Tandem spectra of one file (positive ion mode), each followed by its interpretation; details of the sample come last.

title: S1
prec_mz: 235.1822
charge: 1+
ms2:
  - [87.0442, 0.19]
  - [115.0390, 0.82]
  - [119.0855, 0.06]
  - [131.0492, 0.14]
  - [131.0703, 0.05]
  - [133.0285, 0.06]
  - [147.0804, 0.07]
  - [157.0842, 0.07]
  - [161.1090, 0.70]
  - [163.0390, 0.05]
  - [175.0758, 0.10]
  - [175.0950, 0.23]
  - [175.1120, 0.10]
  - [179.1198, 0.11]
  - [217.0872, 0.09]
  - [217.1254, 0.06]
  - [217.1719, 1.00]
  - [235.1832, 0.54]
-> Ion C12H28O2P+, likely [M+H]+ of C12H27O2P; structure open. A better scan would help confirm this. Confidence 0.77. It comes off at 393 s.
Annotated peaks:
- 235.1832 precursor
- 179.1198 C8H20O2P+ (C4H8 lost)

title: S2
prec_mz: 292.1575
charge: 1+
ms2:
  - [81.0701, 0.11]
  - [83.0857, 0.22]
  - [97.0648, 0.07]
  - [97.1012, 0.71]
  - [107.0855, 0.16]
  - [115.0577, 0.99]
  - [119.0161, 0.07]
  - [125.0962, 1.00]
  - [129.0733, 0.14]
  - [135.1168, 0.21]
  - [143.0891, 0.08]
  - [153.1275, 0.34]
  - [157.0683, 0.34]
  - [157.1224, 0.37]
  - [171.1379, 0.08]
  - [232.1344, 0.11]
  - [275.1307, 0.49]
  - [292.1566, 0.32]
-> Ion formula C13H26NO4S+; adduct and structure open. A better scan would help confirm this. Confidence 0.93. It comes off at 394 s.
Annotated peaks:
- 292.1566 precursor
- 275.1307 C13H23O4S+ (NH3 lost)
- 171.1379 C10H19O2+
- 157.1224 C9H17O2+
- 157.0683 C8H13OS+
- 153.1275 C10H17O+
- 143.0891 C8H15S+
- 135.1168 C10H15+
- 129.0733 C7H13S+
- 125.0962 C8H13O+
- 119.0161 C4H7O2S+
- 115.0577 C6H11S+
- 107.0855 C8H11+
- 97.1012 C7H13+
- 97.0648 C6H9O+
- 83.0857 C6H11+
- 81.0701 C6H9+

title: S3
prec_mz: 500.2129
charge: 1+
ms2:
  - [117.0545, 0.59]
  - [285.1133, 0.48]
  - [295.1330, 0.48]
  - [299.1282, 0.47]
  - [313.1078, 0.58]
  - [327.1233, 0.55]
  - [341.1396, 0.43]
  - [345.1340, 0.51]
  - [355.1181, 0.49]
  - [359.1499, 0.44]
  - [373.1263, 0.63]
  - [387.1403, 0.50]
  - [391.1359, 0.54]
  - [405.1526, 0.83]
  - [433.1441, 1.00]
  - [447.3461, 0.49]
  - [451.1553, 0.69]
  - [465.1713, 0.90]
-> Ion formula C23H34NO11+; adduct and structure open. A better scan would help confirm this. It comes off at 393 s.

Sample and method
Source given for the study: environmental samples
Acquired on: Q Exactive
Study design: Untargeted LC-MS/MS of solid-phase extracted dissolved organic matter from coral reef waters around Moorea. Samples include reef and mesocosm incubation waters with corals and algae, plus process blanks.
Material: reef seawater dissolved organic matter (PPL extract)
Extract: solid-phase extraction (PPL)
Setting: coral reef, Moorea
Data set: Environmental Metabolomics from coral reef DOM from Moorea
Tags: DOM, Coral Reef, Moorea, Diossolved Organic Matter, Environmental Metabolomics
